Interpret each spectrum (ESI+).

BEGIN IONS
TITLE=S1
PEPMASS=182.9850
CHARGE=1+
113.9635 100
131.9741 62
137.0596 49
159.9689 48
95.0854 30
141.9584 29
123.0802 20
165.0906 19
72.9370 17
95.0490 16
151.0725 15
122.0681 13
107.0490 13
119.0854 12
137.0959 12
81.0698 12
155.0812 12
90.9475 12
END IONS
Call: Probably not a sample metabolite as such: iron adduct ion, FeC5H7N2O2+. This scan alone may not settle the call. It comes off at 0.9 min.

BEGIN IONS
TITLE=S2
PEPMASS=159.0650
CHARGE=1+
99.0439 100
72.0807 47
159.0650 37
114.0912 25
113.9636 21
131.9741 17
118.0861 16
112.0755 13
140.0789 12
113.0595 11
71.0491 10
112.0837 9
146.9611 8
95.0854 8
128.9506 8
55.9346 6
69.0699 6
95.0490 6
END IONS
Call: Likely formula C7H10O4 ([M+H]+, ion C7H11O4+). It comes off at 0.9 min.

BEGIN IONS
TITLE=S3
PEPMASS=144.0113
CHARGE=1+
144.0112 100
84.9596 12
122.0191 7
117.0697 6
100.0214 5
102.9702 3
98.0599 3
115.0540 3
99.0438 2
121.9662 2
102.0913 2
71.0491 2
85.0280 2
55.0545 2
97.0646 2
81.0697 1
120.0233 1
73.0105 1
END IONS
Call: Neutral losses: CO2 to 100.0214. Small ions: 85.0280 C4H5O2+. It comes off at 0.9 min.

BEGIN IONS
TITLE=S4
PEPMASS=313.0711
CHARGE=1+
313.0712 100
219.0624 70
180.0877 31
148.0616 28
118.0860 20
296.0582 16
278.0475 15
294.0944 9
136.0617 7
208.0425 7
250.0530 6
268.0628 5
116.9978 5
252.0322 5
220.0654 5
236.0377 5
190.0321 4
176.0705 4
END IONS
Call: Likely formula C12H18O6S ([M+Na]+, ion C12H18NaO6S+). It comes off at 0.9 min.

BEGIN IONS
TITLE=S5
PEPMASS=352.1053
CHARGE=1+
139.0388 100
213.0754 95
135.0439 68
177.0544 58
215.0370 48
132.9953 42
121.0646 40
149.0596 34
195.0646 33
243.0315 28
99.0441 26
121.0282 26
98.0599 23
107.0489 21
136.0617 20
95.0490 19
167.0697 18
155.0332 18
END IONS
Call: Probably not a sample metabolite as such: calcium adduct ion, CaC15H22NO6+. It comes off at 0.9 min.

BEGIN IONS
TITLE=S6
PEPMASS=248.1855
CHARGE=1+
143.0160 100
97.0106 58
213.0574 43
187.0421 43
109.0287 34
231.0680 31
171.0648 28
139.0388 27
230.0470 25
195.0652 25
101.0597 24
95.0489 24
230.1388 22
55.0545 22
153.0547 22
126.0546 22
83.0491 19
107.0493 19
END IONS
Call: Best ion formula, uncertain: C12H26NO4+. This scan alone may not settle the call. Much of the strong signal is not assigned to this ion. It comes off at 0.9 min.

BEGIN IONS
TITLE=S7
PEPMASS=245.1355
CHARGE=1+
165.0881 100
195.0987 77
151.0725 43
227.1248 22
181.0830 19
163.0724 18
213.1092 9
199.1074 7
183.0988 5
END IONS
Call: Likely formula C8H16N6O3 ([M+H]+, ion C8H17N6O3+). It comes off at 0.9 min.
Fragment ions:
- 163.0724: C6H7N6+ (C2H10O3 lost)
- 165.0881: C6H9N6+ (C2H8O3 lost)
- 181.0830: C6H9N6O+ (C2H8O2 lost)
- 183.0988: C6H11N6O+ (C2H6O2 lost)
- 195.0987: C7H11N6O+ (CH6O2 lost)
- 213.1092: C7H13N6O2+ (CH4O lost)
- 227.1248: C8H15N6O2+ (H2O lost)
Structure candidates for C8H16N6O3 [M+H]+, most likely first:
- COCNc1nc(NCO)nc(NCOC)n1: 0.30
- COCN(COC)c1nc(N)nc(NCO)n1: 0.18
- other: 0.52

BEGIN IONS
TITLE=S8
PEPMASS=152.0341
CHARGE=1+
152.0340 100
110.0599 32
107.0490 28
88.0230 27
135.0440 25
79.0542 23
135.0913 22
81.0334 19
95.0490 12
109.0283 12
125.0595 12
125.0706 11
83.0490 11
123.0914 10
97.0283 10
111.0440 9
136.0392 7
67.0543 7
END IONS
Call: Neutral losses: HNCO to 109.0283. Small ions: 109.0283 C6H5O2+, 97.0283 C5H5O2+, 81.0334 C5H5O+. It comes off at 0.9 min.

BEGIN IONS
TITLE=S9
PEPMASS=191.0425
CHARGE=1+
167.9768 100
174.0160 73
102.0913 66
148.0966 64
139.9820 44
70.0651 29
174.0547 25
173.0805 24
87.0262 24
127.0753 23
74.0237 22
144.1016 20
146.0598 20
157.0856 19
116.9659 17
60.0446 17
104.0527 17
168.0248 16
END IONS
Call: The ion is C7H8N2NaO3+. This ion alone may not settle the call. It comes off at 0.9 min.

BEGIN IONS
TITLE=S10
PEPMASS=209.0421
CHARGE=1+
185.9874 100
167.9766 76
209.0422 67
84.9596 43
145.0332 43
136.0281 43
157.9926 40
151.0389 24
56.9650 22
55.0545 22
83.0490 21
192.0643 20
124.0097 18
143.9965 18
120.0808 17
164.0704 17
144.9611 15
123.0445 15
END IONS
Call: Small ions: 83.0490 C5H7O+, 55.0545 C4H7+. It comes off at 0.9 min.

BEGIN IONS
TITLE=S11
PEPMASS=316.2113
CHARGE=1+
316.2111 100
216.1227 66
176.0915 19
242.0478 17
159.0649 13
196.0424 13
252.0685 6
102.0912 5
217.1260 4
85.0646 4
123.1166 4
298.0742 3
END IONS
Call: Tentatively COC(=O)CCC(=O)OCCN1C(C)(C)CC(O)CC1(C)C (C16H29NO5, [M+H]+). It comes off at 0.9 min.
Fragment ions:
- 85.0646: C5H9O+
- 102.0912: C5H12NO+
- 123.1166: C9H15+
- 159.0649: C7H11O4+
- 176.0915: C7H14NO4+
- 216.1227: C10H18NO4+
- 316.2111: precursor
Structure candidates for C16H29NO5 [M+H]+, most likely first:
- COC(=O)CCC(=O)OCCN1C(C)(C)CC(O)CC1(C)C: 0.63
- C=C(CC(=O)OC)OOCCN1C(C)(C)CC(O)CC1(C)C: 0.06
- COC(=O)CCC(=O)OCCN1C(C)(C)CCC(O)C1(C)C: 0.03
- other: 0.28

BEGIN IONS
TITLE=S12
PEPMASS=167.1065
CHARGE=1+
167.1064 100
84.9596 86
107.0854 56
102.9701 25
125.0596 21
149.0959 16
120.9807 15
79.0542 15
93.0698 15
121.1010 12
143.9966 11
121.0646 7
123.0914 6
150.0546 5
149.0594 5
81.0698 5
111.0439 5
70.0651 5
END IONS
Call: The ion is C10H15O2+. It comes off at 1.0 min.

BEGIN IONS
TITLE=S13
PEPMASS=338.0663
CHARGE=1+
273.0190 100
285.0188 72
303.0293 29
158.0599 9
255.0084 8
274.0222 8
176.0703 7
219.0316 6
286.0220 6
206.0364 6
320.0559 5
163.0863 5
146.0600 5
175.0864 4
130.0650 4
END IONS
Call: Likely formula C12H14Cl2N2O4 ([M+NH4]+, ion C12H18Cl2N3O4+). Class: Benzene and substituted derivatives. It comes off at 1.0 min.
Fragment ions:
- 130.0650: C9H8N+
- 146.0600: C9H8NO+
- 158.0599: C10H8NO+
- 163.0863: C9H11N2O+
- 175.0864: C10H11N2O+
- 176.0703: C10H10NO2+
- 206.0364: C11H9ClNO+
- 219.0316: C11H8ClN2O+
- 255.0084: C11H9Cl2N2O+ (CH9NO3 lost)
- 273.0190: C11H11Cl2N2O2+ (CH7NO2 lost)
- 285.0188: C12H11Cl2N2O2+ (2 H2O + NH3 lost)
- 303.0293: C12H13Cl2N2O3+ (H2O + NH3 lost)
- 320.0559: C12H16Cl2N3O3+ (H2O lost)
Structure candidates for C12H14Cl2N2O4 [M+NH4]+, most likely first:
- NC(=O)c1ccc(C(O)C(CO)NC(=O)C(Cl)Cl)cc1: 0.18
- O=CNc1ccc(C(O)C(CO)NC(=O)C(Cl)Cl)cc1 (in silico): 0.12
- other: 0.70

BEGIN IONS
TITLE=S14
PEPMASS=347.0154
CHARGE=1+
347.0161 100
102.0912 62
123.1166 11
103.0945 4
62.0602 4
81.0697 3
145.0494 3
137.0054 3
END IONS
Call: Small ions: 123.1166 C9H15+, 102.0912 C5H12NO+, 81.0697 C6H9+, 62.0602 C2H8NO+. It comes off at 1.0 min.

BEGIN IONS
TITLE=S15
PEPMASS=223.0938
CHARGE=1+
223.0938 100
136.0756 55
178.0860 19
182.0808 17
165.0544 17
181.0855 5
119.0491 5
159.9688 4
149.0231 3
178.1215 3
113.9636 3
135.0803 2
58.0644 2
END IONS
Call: Best ion formula, uncertain: C10H16NaO4+. This ion alone may not settle the call. It comes off at 1.0 min.

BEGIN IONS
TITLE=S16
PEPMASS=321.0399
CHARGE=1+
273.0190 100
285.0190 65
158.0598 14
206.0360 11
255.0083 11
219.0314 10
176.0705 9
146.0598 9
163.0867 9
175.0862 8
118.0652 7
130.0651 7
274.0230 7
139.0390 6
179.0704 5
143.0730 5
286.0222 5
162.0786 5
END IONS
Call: [M+H]+ of C12H14Cl2N2O4; a weak lead is NC(=O)c1ccc(C(O)C(CO)NC(=O)C(Cl)Cl)cc1 or something close to it. It comes off at 1.0 min.
Fragment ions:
- 118.0652: C8H8N+
- 130.0651: C9H8N+
- 139.0390: C7H7O3+
- 146.0598: C9H8NO+
- 158.0598: C10H8NO+
- 163.0867: C9H11N2O+
- 175.0862: C10H11N2O+
- 176.0705: C10H10NO2+
- 179.0704: C10H11O3+
- 206.0360: C11H9ClNO+
- 219.0314: C11H8ClN2O+
- 255.0083: C11H9Cl2N2O+ (CH6O3 lost)
- 273.0190: C11H11Cl2N2O2+ (CH4O2 lost)
- 285.0190: C12H11Cl2N2O2+ (2 H2O lost)
Structure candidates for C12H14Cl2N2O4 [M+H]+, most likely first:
- NC(=O)c1ccc(C(O)C(CO)NC(=O)C(Cl)Cl)cc1: 0.36
- O=CNc1ccc(C(O)C(CO)NC(=O)C(Cl)Cl)cc1 (in silico): 0.03
- other: 0.61

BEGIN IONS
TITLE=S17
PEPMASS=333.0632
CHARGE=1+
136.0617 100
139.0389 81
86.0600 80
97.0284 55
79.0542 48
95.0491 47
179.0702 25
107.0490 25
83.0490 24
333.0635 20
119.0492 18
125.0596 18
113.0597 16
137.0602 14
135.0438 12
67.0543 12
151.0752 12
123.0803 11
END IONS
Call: Small ions: 151.0752 C9H11O2+, 139.0389 C7H7O3+, 125.0596 C7H9O2+, 123.0803 C8H11O+, 113.0597 C6H9O2+, 107.0490 C7H7O+, 97.0284 C5H5O2+, 95.0491 C6H7O+, 86.0600 C4H8NO+, 83.0490 C5H7O+, 79.0542 C6H7+, 67.0543 C5H7+. It comes off at 1.0 min.

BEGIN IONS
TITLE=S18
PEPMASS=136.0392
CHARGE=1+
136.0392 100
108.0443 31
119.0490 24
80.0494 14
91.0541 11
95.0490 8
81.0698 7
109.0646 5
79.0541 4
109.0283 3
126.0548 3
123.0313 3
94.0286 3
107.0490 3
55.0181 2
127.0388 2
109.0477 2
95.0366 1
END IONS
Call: The ion is C7H6NO2+. It comes off at 1.0 min.

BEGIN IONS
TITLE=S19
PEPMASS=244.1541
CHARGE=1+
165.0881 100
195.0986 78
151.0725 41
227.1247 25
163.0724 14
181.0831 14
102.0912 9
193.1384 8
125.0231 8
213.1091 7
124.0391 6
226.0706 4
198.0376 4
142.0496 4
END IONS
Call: The ion is C12H22NO4+. This scan alone may not settle the call. Much of the strong signal is not assigned to this ion. It comes off at 1.0 min.

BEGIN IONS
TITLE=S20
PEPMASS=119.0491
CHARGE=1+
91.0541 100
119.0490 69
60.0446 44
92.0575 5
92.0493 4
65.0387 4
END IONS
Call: The ion is C8H7O+. This scan alone may not settle the call. It comes off at 1.0 min.
Fragment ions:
- 65.0387: C5H5+ (C3H2O lost)
- 91.0541: C7H7+ (CO lost)
- 119.0490: precursor
Structure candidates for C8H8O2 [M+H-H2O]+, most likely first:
- Phenylacetic acid, O=C(O)Cc1ccccc1: 0.30
- other: 0.70

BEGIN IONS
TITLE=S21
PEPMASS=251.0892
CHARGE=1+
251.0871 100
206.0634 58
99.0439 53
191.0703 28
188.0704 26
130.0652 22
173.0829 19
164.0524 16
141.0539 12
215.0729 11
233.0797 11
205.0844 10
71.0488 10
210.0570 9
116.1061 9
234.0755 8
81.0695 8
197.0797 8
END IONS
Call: Best ion formula, uncertain: C11H16NaO5+. This ion alone may not settle the call. It comes off at 1.1 min.

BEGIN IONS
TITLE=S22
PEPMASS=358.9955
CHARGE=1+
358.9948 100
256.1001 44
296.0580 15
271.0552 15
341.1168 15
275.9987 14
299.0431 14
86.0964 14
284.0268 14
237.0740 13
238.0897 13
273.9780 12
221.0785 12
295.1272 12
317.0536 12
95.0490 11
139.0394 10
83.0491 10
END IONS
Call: Best ion formula, uncertain: C12H14Cl2KN2O4+. This ion alone may not settle the call. It comes off at 1.1 min.

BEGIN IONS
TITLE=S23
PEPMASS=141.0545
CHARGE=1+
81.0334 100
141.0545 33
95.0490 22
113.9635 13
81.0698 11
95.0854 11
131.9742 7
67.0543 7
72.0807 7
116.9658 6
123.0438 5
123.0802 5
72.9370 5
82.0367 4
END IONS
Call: Likely formula C7H8O3 ([M+H]+, ion C7H9O3+). It comes off at 1.1 min.
Fragment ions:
- 67.0543: C5H7+ (C2H2O3 lost)
- 81.0334: C5H5O+ (C2H4O2 lost)
- 95.0490: C6H7O+ (CH2O2 lost)
- 123.0438: C7H7O2+ (H2O lost)
- 141.0545: precursor

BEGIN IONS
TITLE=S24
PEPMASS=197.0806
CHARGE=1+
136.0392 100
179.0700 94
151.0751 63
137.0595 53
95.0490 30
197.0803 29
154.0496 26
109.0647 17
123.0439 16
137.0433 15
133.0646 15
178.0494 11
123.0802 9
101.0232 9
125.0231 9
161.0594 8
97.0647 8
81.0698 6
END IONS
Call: The ion is C10H13O4+. It comes off at 1.1 min.
Fragment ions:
- 81.0698: C6H9+
- 95.0490: C6H7O+
- 97.0647: C6H9O+
- 101.0232: C4H5O3+ (C6H8O lost)
- 109.0647: C7H9O+ (C3H4O3 lost)
- 123.0439: C7H7O2+ (C3H6O2 lost)
- 123.0802: C8H11O+ (C2H2O3 lost)
- 125.0231: C6H5O3+ (C4H8O lost)
- 133.0646: C9H9O+ (CH2O2 + H2O lost)
- 137.0595: C8H9O2+ (C2H4O2 lost)
- 151.0751: C9H11O2+ (CH2O2 lost)
- 161.0594: C10H9O2+ (2 H2O lost)
- 179.0700: C10H11O3+ (H2O lost)
- 197.0803: precursor

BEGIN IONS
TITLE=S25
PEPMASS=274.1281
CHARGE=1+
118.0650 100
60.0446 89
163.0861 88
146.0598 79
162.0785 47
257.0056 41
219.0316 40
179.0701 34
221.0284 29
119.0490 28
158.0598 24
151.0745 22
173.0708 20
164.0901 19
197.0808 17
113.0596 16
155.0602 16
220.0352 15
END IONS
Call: The ion is C12H20NO6+. This scan alone may not settle the call. It comes off at 1.1 min.
Fragment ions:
- 60.0446: C2H6NO+
- 113.0596: C6H9O2+
- 118.0650: C8H8N+
- 119.0490: C8H7O+
- 146.0598: C9H8NO+
- 151.0745: C9H11O2+
- 158.0598: C10H8NO+
- 179.0701: C10H11O3+ (C2H9NO3 lost)
- 197.0808: C10H13O4+ (C2H7NO2 lost)

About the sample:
Species: Alternaria
Mass spectrometer: Q Exactive
Run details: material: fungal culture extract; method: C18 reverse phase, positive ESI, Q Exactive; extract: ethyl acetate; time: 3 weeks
Study: Chemical and Genetic Fungal Diversity
Keywords: LCMS, ALTERNARIA
